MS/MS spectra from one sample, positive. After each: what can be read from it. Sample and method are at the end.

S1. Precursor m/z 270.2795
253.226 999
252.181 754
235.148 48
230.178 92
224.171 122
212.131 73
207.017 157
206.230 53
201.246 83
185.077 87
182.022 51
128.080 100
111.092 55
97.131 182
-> Ion formula C17H36NO+; adduct and structure open. This scan alone may not settle the call. RT 38.4 min.

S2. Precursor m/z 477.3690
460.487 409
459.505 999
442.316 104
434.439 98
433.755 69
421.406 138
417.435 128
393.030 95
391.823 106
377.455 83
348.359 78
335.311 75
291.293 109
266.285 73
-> Ion formula probably C28H49N2O4+. This scan alone may not settle the call. RT 37.9 min.

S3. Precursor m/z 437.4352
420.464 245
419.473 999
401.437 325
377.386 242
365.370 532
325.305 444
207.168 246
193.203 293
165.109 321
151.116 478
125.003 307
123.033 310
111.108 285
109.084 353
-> Ion formula C29H57O2+; adduct and structure open. This scan alone may not settle the call. Some main peaks are unassigned, so the spectrum may be mixed. RT 39.0 min.

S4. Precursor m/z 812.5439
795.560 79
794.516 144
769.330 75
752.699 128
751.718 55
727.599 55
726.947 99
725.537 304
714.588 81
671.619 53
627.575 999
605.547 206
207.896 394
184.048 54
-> Ion formula probably C44H79NO10P+. This scan alone may not settle the call. RT 39.9 min.

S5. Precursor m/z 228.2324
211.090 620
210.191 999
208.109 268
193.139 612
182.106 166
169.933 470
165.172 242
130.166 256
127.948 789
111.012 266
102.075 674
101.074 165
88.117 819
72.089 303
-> Ion formula probably C14H30NO+. Some main peaks are unassigned, so the spectrum may be mixed. RT 38.6 min.

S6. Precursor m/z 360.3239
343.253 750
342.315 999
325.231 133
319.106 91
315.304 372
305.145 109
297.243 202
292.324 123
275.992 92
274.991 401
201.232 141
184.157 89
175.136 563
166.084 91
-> Ion formula C22H43NNaO+; adduct and structure open. Another ion of the same compound would help confirm this. RT 39.4 min.

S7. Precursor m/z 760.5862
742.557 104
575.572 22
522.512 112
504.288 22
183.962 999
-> Ion formula probably C42H83NO8P+. This scan alone may not settle the call. Some main peaks are unassigned, so the spectrum may be mixed. RT 38.1 min.

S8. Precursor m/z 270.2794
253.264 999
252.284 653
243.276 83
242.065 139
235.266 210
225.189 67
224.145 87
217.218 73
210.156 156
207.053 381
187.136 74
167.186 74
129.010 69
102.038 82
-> Ion formula probably C17H36NO+. RT 39.4 min.

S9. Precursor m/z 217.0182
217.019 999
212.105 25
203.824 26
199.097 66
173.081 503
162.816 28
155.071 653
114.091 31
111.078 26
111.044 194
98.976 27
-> Fragments with one fitting formula: 111.044 C6H7O2+. RT 39.4 min.

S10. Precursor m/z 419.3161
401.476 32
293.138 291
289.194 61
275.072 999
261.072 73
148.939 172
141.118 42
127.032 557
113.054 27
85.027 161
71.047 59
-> Ion formula probably C26H43O4+. This scan alone may not settle the call. Some main peaks are unassigned, so the spectrum may be mixed. RT 39.6 min.

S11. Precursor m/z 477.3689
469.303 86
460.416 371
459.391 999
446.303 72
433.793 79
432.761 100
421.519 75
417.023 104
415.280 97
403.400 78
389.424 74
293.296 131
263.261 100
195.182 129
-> Ion formula probably C28H49N2O4+. This scan alone may not settle the call. Some main peaks are unassigned, so the spectrum may be mixed. RT 39.0 min.

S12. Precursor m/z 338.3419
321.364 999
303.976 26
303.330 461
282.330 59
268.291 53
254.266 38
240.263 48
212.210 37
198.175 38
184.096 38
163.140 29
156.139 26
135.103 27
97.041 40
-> Ion formula C22H44NO+; adduct and structure open. This scan alone may not settle the call. Some main peaks are unassigned, so the spectrum may be mixed. RT 38.5 min.

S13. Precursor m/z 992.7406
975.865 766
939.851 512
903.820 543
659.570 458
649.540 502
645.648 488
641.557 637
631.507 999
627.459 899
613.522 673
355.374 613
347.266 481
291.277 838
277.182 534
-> Ion formula probably C57H102NO12+. This scan alone may not settle the call. RT 38.4 min.

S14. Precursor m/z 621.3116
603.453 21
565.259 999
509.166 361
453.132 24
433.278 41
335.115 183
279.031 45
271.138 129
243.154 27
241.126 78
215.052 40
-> Ion formula C33H51O7P2+; adduct and structure open. This scan alone may not settle the call. RT 39.8 min.

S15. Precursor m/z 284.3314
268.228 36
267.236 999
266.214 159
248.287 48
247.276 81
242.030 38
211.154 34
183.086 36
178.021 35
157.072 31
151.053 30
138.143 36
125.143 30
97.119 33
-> Ion formula probably C19H42N+. RT 38.2 min.

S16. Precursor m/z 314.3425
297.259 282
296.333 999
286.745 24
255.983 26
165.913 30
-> Ion formula probably C20H44NO+. RT 39.7 min.

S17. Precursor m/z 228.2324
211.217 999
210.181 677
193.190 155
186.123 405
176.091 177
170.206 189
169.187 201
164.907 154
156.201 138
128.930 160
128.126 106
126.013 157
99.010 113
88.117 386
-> Ion formula probably C14H30NO+. This scan alone may not settle the call. Some main peaks are unassigned, so the spectrum may be mixed. RT 39.7 min.

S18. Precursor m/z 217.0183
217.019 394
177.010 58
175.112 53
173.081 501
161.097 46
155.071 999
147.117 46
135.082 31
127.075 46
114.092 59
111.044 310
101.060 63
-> Fragments with one fitting formula: 111.044 C6H7O2+. RT 38.4 min.

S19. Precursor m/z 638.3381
629.520 29
621.350 92
620.158 24
582.324 999 C31H52O6P2+•
581.452 137
580.448 26
566.690 28
553.148 42
526.287 31
444.521 23
327.373 148
-> Ion formula probably C33H54NO7P2+. Another ion of the same compound would help confirm this. RT 39.0 min.

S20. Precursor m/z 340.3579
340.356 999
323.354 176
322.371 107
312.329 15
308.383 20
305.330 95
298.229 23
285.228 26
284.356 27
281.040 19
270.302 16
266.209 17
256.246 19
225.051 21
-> Ion formula probably C22H46NO+. This scan alone may not settle the call. RT 38.6 min.

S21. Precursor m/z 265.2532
265.253 999 precursor
247.242 223 C18H31+ (loss of H2O)
223.979 161
222.977 238
163.148 41 C12H19+
149.133 78 C11H17+
135.117 108 C10H15+
123.117 48 C9H15+
121.101 89 C9H13+
111.117 78 C8H15+
111.080 55 C7H11O+
109.101 98 C8H13+
97.101 134 C7H13+
95.085 114 C7H11+
-> Ion formula C18H33O+; adduct and structure open. RT 39.9 min.

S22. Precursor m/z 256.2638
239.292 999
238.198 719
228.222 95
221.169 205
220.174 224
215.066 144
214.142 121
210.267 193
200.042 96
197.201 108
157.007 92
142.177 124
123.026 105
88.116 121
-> Ion formula probably C16H34NO+. Possibly formed in the source. RT 38.5 min.

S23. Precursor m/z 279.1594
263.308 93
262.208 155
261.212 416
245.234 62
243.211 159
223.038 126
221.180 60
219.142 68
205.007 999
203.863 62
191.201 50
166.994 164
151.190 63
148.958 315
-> Ion formula C16H23O4+; adduct and structure open. This scan alone may not settle the call. Some main peaks are unassigned, so the spectrum may be mixed. RT 38.3 min.

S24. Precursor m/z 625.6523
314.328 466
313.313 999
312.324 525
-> Ion formula probably C40H83N2O2+. What was isolated is the M+2 isotope of that ion. RT 39.0 min.

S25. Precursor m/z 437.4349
193.195 142 C14H25+
191.180 233 C14H23+
179.180 106 C13H23+
165.164 237 C12H21+
151.148 652 C11H19+
149.133 189 C11H17+
137.133 496 C10H17+
127.112 192 C8H15O+
125.133 314 C9H17+
123.117 789 C9H15+
111.117 801 C8H15+
109.101 999 C8H13+
97.101 732 C7H13+
95.085 482 C7H11+
-> C29H57O2+; most likely C29H56O2 as [M+H]+. No structure assigned. RT 37.9 min.

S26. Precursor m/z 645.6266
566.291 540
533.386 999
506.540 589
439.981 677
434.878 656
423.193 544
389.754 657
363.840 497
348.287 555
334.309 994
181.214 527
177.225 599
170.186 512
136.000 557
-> Ion formula probably C40H82N2NaO2+. Another ion of the same compound would help confirm this. RT 38.9 min.

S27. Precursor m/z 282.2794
282.280 999 precursor
265.253 319 C18H33O+ (loss of NH3)
247.243 359 C18H31+ (loss of H2O + NH3)
163.148 72
149.133 102 C11H17+
142.123 65 C8H16NO+
135.117 113 C10H15+
128.107 83 C7H14NO+
121.101 69 C9H13+
114.091 101 C6H12NO+
111.117 93 C8H15+
109.101 73 C8H13+
97.101 129 C7H13+
95.085 80 C7H11+
-> A weak lead: FA 18:1 amide, C18H35NO, [M+H]+. RT 38.5 min.

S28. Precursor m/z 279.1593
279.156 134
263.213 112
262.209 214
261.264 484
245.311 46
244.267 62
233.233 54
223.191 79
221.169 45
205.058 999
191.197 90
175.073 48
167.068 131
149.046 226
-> Ion formula C16H23O4+; adduct and structure open. This scan alone may not settle the call. Some main peaks are unassigned, so the spectrum may be mixed. RT 39.3 min.

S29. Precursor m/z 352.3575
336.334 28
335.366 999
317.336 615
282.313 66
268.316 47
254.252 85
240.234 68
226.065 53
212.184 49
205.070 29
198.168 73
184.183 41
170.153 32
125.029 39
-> Ion formula probably C23H46NO+. This scan alone may not settle the call. Some main peaks are unassigned, so the spectrum may be mixed. RT 38.4 min.

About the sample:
Source: Homo sapiens
Mass spectrometer: LTQ Orbitrap Velos
Sample metadata: time: 12 hours; treatment: mock infection; material: Calu-3 2B4 cells; method: lipidomics, positive mode
Data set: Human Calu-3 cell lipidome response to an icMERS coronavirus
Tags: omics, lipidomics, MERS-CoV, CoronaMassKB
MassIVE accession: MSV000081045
